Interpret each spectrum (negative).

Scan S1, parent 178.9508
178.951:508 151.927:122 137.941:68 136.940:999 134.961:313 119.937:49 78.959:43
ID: Reads as inorganic or metal-containing ion. Confidence 0.80. Energy setting: 27.5.

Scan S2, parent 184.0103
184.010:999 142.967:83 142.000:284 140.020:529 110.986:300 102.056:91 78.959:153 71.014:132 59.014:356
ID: Precursor loses C2H2O to 142.000, CO2 to 140.020. Energy setting: 27.5.

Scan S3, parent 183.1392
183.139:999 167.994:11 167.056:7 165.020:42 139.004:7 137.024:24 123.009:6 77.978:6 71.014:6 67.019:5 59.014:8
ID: C11H19O2-; most likely C11H20O2 as [M-H]-. No structure assigned. Energy setting: 27.5.

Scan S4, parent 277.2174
277.217:999[precursor] 259.208:6[C18H27O- (H2O lost)] 205.159:6[C14H21O- (C4H8O lost)] 134.895:5 71.014:6[C3H3O2-] 59.014:44[C2H3O2-]
ID: C18H29O2-; most likely C18H30O2 as [M-H]-. No structure assigned. Class: Fatty Acyls. Confidence 0.99. Energy setting: 27.5.

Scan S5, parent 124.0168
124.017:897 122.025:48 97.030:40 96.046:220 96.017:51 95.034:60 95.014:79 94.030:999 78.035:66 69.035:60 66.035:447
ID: Fragments with one fitting formula: 95.014 C5H3O2-. Energy setting: 27.5.

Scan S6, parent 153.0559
153.056:118[precursor] 124.049:54 123.045:999[C7H7O2- (CH2O lost)] 109.030:62[C6H5O2- (C2H4O lost)]
ID: Tentatively Hydroxytyrosol, OCCc1ccc(O)c(O)c1 (C8H10O3, [M-H]-). Class: Phenols. Confidence 0.68. Energy setting: 27.5.
Candidates for C8H10O3 [M-H]-, with the chance of each: Hydroxytyrosol, OCCc1ccc(O)c(O)c1: 0.68; 5-hydroxy-2-oxabicyclo[3.3.1]non-7-en-6-one, O=C1C=CC2CC1(O)CCO2: 0.06; 4-hydroxy-4-(2-hydroxyethyl)cyclohexa-2,5-dien-1-one, O=C1C=CC(O)(CCO)C=C1: 0.04; none of these: 0.22

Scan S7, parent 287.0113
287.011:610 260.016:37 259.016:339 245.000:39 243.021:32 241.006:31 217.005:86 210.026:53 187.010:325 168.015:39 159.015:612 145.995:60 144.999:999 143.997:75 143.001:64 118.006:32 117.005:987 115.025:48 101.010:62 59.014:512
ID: Precursor loses CO to 259.016. Fragments with one fitting formula: 59.014 C2H3O2-. Energy setting: 27.5.

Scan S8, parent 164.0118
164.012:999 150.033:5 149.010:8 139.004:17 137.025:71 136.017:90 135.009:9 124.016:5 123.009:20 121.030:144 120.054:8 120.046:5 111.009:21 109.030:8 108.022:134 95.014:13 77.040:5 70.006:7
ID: Precursor loses CO to 136.017. Fragments with one fitting formula: 111.009 C5H3O3-, 95.014 C5H3O2-. Energy setting: 27.5.

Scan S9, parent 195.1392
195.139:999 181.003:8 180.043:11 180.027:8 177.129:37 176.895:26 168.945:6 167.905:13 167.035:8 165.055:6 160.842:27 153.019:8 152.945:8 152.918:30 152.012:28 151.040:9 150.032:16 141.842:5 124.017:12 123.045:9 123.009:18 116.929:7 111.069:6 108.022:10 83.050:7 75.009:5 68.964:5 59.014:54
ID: Composition C12H19O2-; not identified further. Energy setting: 27.5.

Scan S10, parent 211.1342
211.134:999[precursor] 193.123:33[C12H17O2- (H2O lost)] 183.139:139[C11H19O2- (CO lost)] 183.082:18 167.144:13[C11H19O- (CO2 lost)] 167.108:12[C10H15O2- (C2H4O lost)] 165.128:5 155.108:6[C9H15O2- (C3H4O lost)] 95.014:8[C5H3O2-] 83.050:7[C5H7O-] 69.035:11[C4H5O-]
ID: Probably FA 12:2;O, C12H20O3, as [M-H]-. Confidence 0.76. Energy setting: 27.5.

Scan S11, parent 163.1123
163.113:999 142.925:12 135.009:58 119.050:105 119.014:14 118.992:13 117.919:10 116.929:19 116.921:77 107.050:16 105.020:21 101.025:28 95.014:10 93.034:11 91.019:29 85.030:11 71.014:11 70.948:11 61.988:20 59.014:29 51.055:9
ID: Precursor loses C4H8 to 107.050. Fragments with one fitting formula: 107.050 C7H7O-, 93.034 C6H5O-. Energy setting: 27.5.

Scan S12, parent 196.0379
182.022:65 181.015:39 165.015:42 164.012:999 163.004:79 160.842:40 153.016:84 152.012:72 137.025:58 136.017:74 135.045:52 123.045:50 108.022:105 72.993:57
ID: Candidate ion formulas, none certain: C5H11NO5P- (score 0.70, explains 84%). Top candidate: [M-H]- of C5H12NO5P. If C5H11NO5P-: assigned ions: 182.022 C4H9NO5P-, 164.012 C4H7NO4P-, 152.012 C3H7NO4P-, 136.017 C3H7NO3P-. Precursor loses CH4O to 164.012. Energy setting: 27.5.

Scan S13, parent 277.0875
277.087:999[precursor] 250.098:5 249.093:110[C17H13O2- (CO lost)] 248.084:6 233.191:7 221.097:41[C16H13O- (C2O2 lost)] 205.160:15 194.928:10 193.103:12[C15H13- (C3O3 lost)] 165.071:6[C13H9-] 152.918:8 121.030:13[C7H5O2-] 59.014:51[C2H3O2-]
ID: Tentative composition C18H13O3-. Confidence 0.75. Energy setting: 27.5.

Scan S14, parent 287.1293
287.129:732[precursor] 257.118:54[C16H17O3- (CH2O lost)] 227.108:41[C15H15O2- (C2H4O2 lost)] 214.132:44 213.129:999[C15H17O- (C2H2O3 lost)] 211.113:367[C15H15O- (C2H4O3 lost)] 197.097:315[C14H13O- (C3H6O3 lost)] 195.117:115[C15H15- (C2H4O4 lost)] 193.102:67[C15H13- (C2H6O4 lost)] 169.103:62[C13H13-] 141.071:73[C11H9-] 69.035:106[C4H5O-] 59.014:39
ID: C17H19O4-; most likely C17H20O4 as [M-H]-. No structure assigned. Confidence 0.84. Energy setting: 27.5.

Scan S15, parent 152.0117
152.012:632[precursor] 125.020:40 124.017:999[C2H7NO3P- (CO lost)] 123.009:643 95.014:40
ID: C3H7NO4P-; most likely C3H8NO4P as [M-H]-. No structure assigned. Class: Organic phosphonic acids and derivatives. Confidence 0.75. Energy setting: 27.5.

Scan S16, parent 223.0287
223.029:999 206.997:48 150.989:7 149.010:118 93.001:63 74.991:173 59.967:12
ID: Candidate ion formulas, none certain: C7H11O6S- (score 0.44, explains 94%). Energy setting: 27.5.

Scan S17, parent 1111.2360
537.105:171 493.115:352[C26H21O10-] 359.078:61[C18H15O8-] 357.062:105[C18H13O8-] 313.072:119[C17H13O6-] 295.061:999[C17H11O5-] 269.083:51[C16H13O4-] 267.066:34 241.087:40[C15H13O3-] 203.035:59[C11H7O4-] 197.046:64[C9H9O5-] 186.032:49 185.025:374 179.035:364[C9H7O4-] 173.024:87 161.025:176[C9H5O3-] 159.045:131[C10H7O2-] 157.030:33 151.040:50[C8H7O3-] 147.045:53[C9H7O2-] 135.045:594[C8H7O2-] 134.038:40 133.030:98[C8H5O2-] 123.045:71[C7H7O2-] 121.030:46[C7H5O2-] 109.030:540[C6H5O2-]
ID: Tentative composition C54H47O26-. Confidence 0.77. Energy setting: 27.5.

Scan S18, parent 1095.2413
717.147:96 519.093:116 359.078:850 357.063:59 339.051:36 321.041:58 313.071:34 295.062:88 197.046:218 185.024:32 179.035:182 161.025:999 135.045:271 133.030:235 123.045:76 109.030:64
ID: Fragments with one fitting formula: 123.045 C7H7O2-, 109.030 C6H5O2-. Energy setting: 27.5.

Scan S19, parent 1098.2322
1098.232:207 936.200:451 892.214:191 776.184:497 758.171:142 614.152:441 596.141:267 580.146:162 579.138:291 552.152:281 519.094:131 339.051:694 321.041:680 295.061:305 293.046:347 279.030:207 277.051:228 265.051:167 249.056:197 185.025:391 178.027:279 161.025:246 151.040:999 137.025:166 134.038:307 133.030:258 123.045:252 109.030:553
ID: Fragments with one fitting formula: 123.045 C7H7O2-, 109.030 C6H5O2-. Energy setting: 27.5.
